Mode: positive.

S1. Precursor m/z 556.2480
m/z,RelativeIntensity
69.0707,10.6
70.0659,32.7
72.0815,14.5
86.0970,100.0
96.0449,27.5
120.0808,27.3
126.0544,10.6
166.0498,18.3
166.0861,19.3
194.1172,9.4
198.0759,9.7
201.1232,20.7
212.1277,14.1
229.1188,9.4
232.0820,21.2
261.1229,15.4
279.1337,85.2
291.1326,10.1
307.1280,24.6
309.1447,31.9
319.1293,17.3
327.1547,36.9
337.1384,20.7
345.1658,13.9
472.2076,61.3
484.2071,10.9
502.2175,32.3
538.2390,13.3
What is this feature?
Mass differences fit H2O to 538.2390, 3 H2O to 502.2175. Candidate ion formulas, none certain: C29H38N3O6S+ (score 0.53, explains 83%). Top candidate: [M+H]+ of C29H37N3O6S. Assuming C29H38N3O6S+: main product ions: 538.2390 C29H36N3O5S+, 502.2175 C29H32N3O3S+, 484.2071 C29H30N3O2S+, 472.2076 C28H30N3O2S+, 337.1384 C20H21N2OS+, 327.1547 C15H23N2O6+, 319.1293 C16H19N2O5+, 309.1447 C15H21N2O5+, 279.1337 C14H19N2O4+, 261.1229 C14H17N2O3+, 232.0820 C9H14NO6+, 229.1188 C10H17N2O4+, 212.1277 C11H18NO3+, 201.1232 C9H17N2O3+, 198.0759 C9H12NO4+, 194.1172 C11H16NO2+, 166.0861 C9H12NO2+, 166.0498 C8H8NO3+, 126.0544 C6H8NO2+, 120.0808 C8H10N+, 96.0449 C5H6NO+, 86.0970 C5H12N+, 72.0815 C4H10N+, 70.0659 C4H8N+, 69.0707 C5H9+. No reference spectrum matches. Observed at 90 s.

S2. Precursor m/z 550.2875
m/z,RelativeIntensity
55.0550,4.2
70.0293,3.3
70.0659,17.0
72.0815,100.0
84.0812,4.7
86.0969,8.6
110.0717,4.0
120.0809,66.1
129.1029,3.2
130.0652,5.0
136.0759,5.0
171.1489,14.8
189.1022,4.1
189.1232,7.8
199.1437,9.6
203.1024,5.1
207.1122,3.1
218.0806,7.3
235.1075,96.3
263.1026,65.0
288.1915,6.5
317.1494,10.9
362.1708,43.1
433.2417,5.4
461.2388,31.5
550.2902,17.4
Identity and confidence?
Small ions: 130.0652 C9H8N+, 120.0809 C8H10N+, 86.0969 C5H12N+. No formula scored well. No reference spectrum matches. Observed at 90 s.

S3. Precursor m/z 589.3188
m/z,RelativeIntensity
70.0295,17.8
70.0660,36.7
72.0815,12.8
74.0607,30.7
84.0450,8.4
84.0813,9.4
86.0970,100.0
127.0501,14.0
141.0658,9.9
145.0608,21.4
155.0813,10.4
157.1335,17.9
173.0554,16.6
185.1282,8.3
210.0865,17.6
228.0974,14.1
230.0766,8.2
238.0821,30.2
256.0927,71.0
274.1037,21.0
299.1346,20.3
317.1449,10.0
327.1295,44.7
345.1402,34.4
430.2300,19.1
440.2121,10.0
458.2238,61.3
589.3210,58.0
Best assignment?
Small ions: 173.0554 C6H9N2O4+, 157.1335 C8H17N2O+, 155.0813 C7H11N2O2+, 145.0608 C5H9N2O3+, 141.0658 C6H9N2O2+, 127.0501 C5H7N2O2+, 86.0970 C5H12N+, 84.0813 C5H10N+, 84.0450 C4H6NO+. No formula scored well. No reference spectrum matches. Observed at 90 s.

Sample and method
Organism: Solanum tuberosum
Mass spectrometer: Orbitrap
Extract: methanol with 1% acetic acid
Material: tuber skin (periderm)
MassIVE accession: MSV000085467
